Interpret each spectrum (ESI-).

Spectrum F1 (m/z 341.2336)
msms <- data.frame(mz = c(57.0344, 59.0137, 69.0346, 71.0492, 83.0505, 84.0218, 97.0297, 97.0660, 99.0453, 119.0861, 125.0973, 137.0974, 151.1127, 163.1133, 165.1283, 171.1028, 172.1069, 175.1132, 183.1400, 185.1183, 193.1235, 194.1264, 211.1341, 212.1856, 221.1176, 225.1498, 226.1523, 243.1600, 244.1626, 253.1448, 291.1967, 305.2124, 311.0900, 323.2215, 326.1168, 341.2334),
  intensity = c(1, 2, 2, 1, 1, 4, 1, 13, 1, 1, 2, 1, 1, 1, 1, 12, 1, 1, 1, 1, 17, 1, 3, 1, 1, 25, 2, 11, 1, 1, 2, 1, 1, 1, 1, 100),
  assignment = c(NA, "C2H3O2-", "C4H5O-", NA, "C5H7O-", NA, "C5H5O2-", "C6H9O-", "C5H7O2-", NA, "C8H13O-", "C9H13O-", NA, NA, NA, "C9H15O3-", NA, "C12H15O-", "C11H19O2-", NA, "C12H17O2-", NA, "C12H19O3-", NA, NA, "C13H21O3-", NA, "C13H23O4- (loss of C6H10O)", NA, NA, "C18H27O3- (loss of CH6O2)", NA, NA, NA, NA, "precursor"))
Assignment: Tentatively the lipid FA 18:2;O3 methyl ester (C19H34O5, [M-H]-). CE 27.5.

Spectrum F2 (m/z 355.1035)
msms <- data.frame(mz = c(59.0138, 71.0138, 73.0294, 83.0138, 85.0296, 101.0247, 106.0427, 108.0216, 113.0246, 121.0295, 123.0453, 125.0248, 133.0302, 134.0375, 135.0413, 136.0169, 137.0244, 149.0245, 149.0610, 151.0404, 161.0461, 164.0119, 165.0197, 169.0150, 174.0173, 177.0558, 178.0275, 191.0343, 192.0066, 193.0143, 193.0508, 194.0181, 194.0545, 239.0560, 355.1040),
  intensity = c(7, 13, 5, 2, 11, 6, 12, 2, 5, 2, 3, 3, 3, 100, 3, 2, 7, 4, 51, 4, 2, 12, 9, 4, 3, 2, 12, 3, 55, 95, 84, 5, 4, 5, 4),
  assignment = c("C2H3O2-", "C3H3O2-", "C3H5O2-", NA, "C4H5O2-", "C4H5O3-", "C7H6O-•", NA, "C5H5O3-", NA, NA, NA, NA, "C8H6O2-•", NA, NA, "C7H5O3-", "C8H5O3-", "C9H9O2-", "C8H7O3-", NA, NA, "C8H5O4-", "C7H5O5-", NA, NA, "C9H6O4-•", NA, NA, "C9H5O5-", "C10H9O4-", NA, NA, "C11H11O6-", "precursor"))
Assignment: Tentatively COc1cc(C=CC(=O)O)ccc1OC1OC(CO)C(O)C(O)C1O or a related isomer (C16H20O9, [M-H]-). CE 27.5.
Possible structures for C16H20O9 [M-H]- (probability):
- 0.13 COc1cc(C=CC(=O)O)ccc1OC1OC(CO)C(O)C(O)C1O
- 0.87 something else

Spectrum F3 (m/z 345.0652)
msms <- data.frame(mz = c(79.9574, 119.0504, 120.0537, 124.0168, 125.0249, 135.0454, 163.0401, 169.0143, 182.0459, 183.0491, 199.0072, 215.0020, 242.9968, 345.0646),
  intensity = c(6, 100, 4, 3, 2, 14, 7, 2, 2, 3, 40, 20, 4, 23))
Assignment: Neutral losses: C6H10O4 to 199.0072. Tentative formulas, best first: C14H17O8S- 0.75. Top candidate: [M-H]- of C14H18O8S. If C14H17O8S-: peaks explained: 215.0020 C8H7O5S-, 199.0072 C8H7O4S-, 163.0401 C9H7O3-, 135.0454 C8H7O2-, 119.0504 C8H7O-. CE 27.5.

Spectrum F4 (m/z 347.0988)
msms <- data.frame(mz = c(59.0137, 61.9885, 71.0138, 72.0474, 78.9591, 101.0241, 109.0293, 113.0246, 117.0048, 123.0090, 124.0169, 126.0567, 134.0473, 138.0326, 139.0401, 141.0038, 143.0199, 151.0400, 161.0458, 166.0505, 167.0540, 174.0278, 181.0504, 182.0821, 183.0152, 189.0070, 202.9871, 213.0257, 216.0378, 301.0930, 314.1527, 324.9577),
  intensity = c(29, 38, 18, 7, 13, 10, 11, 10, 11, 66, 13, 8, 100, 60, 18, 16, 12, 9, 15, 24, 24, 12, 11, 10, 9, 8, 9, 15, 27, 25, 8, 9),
  assignment = c("C2H3O2-", NA, "C3H3O2-", NA, NA, "C4H5O3-", "C6H5O2-", "C5H5O3-", NA, NA, "C6H4O3-•", NA, NA, "C7H6O3-•", "C7H7O3-", "C2H5O7-", "C2H7O7-", "C8H7O3-", "C6H9O5-", NA, NA, NA, "C9H9O4-", NA, "C4H7O8-", NA, NA, "C5H9O9-", NA, "C13H17O8- (loss of CH2O2)", NA, NA))
Assignment: Tentative composition C14H19O10-. CE 27.5.

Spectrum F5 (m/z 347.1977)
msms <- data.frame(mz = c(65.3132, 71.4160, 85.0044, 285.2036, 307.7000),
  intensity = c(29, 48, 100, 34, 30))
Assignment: Tentative composition C19H27N2O4-. Some main peaks are unassigned, so the spectrum may be mixed. CE 27.5.

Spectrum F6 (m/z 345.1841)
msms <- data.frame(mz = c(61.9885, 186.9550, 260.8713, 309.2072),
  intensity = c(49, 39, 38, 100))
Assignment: Tentative composition C18H30ClO4-. Some main peaks are unassigned, so the spectrum may be mixed. CE 27.5.

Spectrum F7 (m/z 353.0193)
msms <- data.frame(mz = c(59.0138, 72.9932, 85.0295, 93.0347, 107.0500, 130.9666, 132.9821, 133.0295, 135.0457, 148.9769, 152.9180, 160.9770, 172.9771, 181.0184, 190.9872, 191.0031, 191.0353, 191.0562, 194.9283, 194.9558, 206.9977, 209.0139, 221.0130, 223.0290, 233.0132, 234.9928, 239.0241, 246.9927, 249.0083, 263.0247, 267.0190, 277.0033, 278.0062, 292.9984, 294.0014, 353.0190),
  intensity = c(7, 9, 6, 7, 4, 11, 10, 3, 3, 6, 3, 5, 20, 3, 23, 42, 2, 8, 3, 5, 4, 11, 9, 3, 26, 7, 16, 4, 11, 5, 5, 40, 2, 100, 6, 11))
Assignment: Neutral losses: C2H4O2 to 292.9984. Fragments with one fitting formula: 93.0347 C6H5O-, 85.0295 C4H5O2-, 72.9932 C2HO3-, 59.0138 C2H3O2-. CE 27.5.

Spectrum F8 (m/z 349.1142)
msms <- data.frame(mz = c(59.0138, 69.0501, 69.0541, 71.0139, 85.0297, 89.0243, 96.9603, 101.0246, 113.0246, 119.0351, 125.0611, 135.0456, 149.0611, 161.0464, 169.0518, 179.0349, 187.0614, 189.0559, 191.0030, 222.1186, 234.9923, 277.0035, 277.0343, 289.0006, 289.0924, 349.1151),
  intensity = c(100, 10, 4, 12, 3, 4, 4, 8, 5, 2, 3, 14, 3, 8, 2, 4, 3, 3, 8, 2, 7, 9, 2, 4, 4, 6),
  assignment = c("C2H3O2-", NA, NA, "C3H3O2-", NA, "C3H5O3-", NA, "C4H5O3-", "C5H5O3-", NA, NA, "C8H7O2-", NA, "C6H9O5-", NA, "C9H7O4-", NA, NA, NA, NA, NA, NA, NA, NA, NA, "precursor"))
Assignment: Ion C14H21O10-, likely [M-H]- of C14H22O10; structure open. CE 27.5.
Possible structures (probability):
- 0.14 CC(=O)OCC1OC=CC(OC2OC(CO)C(O)C(O)C2O)C1O as [M-H]-
- 0.03 OCC1OC(OC2OC=CC3C(O)C(O)C(O)C23)C(O)C(O)C1O as [M-H]-
- 0.03 O=C(O)C1(C(=O)O)CC(CCOC2OC(CO)C(O)C(O)C2O)C1 as [M-H]-
- 0.03 CC1=CC(=O)OC(C)C1OC1OC(CO)C(O)C(O)C1O as [M+HCOO]-
- 0.77 something else

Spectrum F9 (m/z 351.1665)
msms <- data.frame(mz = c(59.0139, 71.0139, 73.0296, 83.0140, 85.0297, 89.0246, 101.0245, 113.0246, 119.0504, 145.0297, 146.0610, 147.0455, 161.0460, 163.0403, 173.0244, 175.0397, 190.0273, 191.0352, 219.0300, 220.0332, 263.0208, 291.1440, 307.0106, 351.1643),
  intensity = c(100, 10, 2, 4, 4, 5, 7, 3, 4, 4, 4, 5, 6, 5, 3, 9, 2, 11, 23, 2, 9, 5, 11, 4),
  assignment = c("C2H3O2-", "C3H3O2-", NA, NA, NA, "C3H5O3-", "C4H5O3-", NA, NA, NA, NA, "C9H7O2-", "C6H9O5-", "C9H7O3-", NA, "C10H7O3-", NA, "C10H7O4-", NA, NA, NA, NA, NA, "precursor"))
Assignment: Tentative composition C15H27O9-. CE 27.5.

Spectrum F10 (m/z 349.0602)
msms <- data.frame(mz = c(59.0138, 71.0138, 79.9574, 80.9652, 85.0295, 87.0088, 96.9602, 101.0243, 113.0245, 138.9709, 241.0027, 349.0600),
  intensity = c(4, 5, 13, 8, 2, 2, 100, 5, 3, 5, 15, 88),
  assignment = c("C2H3O2-", "C3H3O2-", NA, "HO3S-", NA, NA, "HO4S-", "C4H5O3-", NA, "C2H3O5S-", "C6H9O8S-", "precursor"))
Assignment: Tentatively O=S(=O)(O)OC1C(CO)OC(OCc2ccccc2)C(O)C1O or a related isomer (C13H18O9S, [M-H]-). CE 27.5.
Possible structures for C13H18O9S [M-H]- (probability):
- 0.10 O=S(=O)(O)OC1C(CO)OC(OCc2ccccc2)C(O)C1O
- 0.06 O=S(=O)(O)OCC1OC(OCc2ccccc2)C(O)C(O)C1O
- 0.84 something else

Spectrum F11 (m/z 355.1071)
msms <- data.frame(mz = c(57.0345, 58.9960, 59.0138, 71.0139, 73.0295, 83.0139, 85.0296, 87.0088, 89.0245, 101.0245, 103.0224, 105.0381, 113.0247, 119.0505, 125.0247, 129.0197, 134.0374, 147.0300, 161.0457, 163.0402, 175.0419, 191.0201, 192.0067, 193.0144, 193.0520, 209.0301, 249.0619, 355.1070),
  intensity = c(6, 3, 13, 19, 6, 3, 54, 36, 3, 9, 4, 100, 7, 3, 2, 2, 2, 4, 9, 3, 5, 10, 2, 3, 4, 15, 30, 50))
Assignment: Fragments with one fitting formula: 161.0457 C6H9O5-, 113.0247 C5H5O3-, 101.0245 C4H5O3-, 87.0088 C3H3O3-, 85.0296 C4H5O2-, 73.0295 C3H5O2-, 71.0139 C3H3O2-, 59.0138 C2H3O2-, 57.0345 C3H5O-. Tentative formulas, best first: C13H23O9S- 0.25. CE 27.5.

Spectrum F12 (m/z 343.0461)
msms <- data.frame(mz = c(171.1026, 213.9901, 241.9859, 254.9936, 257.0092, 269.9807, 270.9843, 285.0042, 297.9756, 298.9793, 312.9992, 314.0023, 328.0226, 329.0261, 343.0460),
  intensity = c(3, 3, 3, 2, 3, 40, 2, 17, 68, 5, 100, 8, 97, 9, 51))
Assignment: Tentatively COc1cc2c(=O)oc3c(OC)c(O)cc4c(=O)oc(c1OC)c2c34 (C17H12O8, [M-H]-). Likely class: Tannins. CE 27.5.
Possible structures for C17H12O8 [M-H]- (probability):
- 0.60 COc1cc2c(=O)oc3c(OC)c(O)cc4c(=O)oc(c1OC)c2c34
- 0.06 COc1cc2oc(=O)c3c(OC)c(O)cc4oc(=O)c(c1OC)c2c43
- 0.05 COc1c(OC)c2oc(=O)c3cc(O)c(O)c4oc(=O)c(c1C)c2c43
- 0.03 COc1cc2c(=O)oc3c(OC)c(OC)cc4c(=O)oc(c1O)c2c34
- 0.26 something else

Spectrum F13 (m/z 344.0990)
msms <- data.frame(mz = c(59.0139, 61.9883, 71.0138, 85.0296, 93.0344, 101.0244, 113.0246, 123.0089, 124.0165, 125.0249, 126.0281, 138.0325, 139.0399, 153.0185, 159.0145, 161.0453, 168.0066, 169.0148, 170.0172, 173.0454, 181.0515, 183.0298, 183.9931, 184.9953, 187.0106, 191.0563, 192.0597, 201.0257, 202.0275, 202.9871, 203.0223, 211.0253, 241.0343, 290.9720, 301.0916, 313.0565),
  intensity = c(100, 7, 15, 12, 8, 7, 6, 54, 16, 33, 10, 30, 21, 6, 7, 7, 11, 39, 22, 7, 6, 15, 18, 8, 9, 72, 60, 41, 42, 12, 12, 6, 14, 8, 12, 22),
  assignment = c("C2H3O2-", NA, "C3H3O2-", "C4H5O2-", "C6H5O-", "C4H5O3-", "C5H5O3-", NA, "C6H4O3-•", "C6H5O3-", NA, "C7H6O3-•", "C7H7O3-", NA, "C2H7O8-", "C6H9O5-", "C7H4O5-•", "C7H5O5-", NA, "C7H9O5-", "C9H9O4-", "C8H7O5-", NA, NA, "C3H7O9-", "C7H11O6-", NA, "C4H9O9-", "C11H6O4-•", NA, NA, "C9H7O6-", NA, NA, NA, "C13H13O9- (loss of CH5N)"))
Assignment: Tentative composition C14H18NO9-. CE 27.5.

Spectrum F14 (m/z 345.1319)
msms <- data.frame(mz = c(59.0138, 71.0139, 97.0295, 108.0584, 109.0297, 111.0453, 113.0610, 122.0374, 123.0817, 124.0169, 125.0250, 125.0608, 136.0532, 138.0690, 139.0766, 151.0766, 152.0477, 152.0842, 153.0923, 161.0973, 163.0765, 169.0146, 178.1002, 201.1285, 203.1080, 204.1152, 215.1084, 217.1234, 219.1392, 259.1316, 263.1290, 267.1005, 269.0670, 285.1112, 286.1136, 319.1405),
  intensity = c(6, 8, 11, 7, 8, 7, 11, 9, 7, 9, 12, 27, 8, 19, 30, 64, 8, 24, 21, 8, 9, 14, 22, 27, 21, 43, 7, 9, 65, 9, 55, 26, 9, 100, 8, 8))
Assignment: Neutral losses: C2H4O2 to 285.1112. Fragments with one fitting formula: 125.0608 C7H9O2-, 125.0250 C6H5O3-, 123.0817 C8H11O-, 113.0610 C6H9O2-, 111.0453 C6H7O2-, 109.0297 C6H5O2-, 97.0295 C5H5O2-, 71.0139 C3H3O2-, 59.0138 C2H3O2-. CE 27.5.

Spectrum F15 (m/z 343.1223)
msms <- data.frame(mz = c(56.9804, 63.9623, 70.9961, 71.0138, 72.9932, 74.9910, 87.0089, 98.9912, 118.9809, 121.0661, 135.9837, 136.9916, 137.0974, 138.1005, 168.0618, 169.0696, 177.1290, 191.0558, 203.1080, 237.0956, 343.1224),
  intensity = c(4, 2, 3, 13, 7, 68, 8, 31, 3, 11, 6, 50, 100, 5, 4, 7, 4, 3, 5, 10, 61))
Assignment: Tentative formulas, best first: C16H23O6S- 0.87. Top candidate: [M-H]- of C16H24O6S. If C16H23O6S-: main product ions: 237.0956 C13H17O2S-, 203.1080 C13H15O2-, 169.0696 C9H13OS-, 137.0974 C9H13O-, 136.9916 C3H5O4S-, 121.0661 C8H9O-, 98.9912 C4H3OS-, 87.0089 C3H3O3-, 74.9910 C2H3OS-, 72.9932 C2HO3-, 71.0138 C3H3O2-, 56.9804 C2HS-. CE 27.5.

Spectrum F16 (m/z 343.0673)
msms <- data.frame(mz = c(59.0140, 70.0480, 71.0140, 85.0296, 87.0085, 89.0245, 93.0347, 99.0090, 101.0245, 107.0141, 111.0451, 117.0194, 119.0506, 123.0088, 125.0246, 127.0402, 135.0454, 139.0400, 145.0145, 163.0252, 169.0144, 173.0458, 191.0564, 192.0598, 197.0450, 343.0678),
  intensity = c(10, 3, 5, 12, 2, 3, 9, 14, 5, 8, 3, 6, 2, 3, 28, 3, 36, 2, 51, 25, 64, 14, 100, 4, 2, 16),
  assignment = c("C2H3O2-", NA, "C3H3O2-", "C4H5O2-", NA, NA, "C6H5O-", "C4H3O3-", "C4H5O3-", NA, NA, "C4H5O4-", NA, NA, "C6H5O3-", NA, "C8H7O2-", NA, "C5H5O5-", "C5H7O6-", "C7H5O5-", "C7H9O5-", "C7H11O6-", NA, NA, "precursor"))
Assignment: Tentatively Theogallin, O=C(OC1CC(O)(C(=O)O)CC(O)C1O)c1cc(O)c(O)c(O)c1 (C14H16O10, [M-H]-). CE 27.5.
Possible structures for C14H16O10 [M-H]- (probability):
- 0.64 Theogallin, O=C(OC1CC(O)(C(=O)O)CC(O)C1O)c1cc(O)c(O)c(O)c1
- 0.15 O=C(OC1(C(=O)O)CC(O)C(O)C(O)C1)c1cc(O)c(O)c(O)c1
- 0.14 4-O-Galloylquinic acid, O=C(OC1C(O)CC(O)(C(=O)O)CC1O)c1cc(O)c(O)c(O)c1
- 0.04 O=C(O)C1(O)CC(O)C(O)C(O)(C(=O)c2cc(O)c(O)c(O)c2)C1
- 0.03 something else

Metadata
Source given for the study: Stachyurus yunnanensis
MS platform: Q Exactive
Title: Reference metabolome of Stachyurus yunnanensis, several tissues, redundant spectra removed
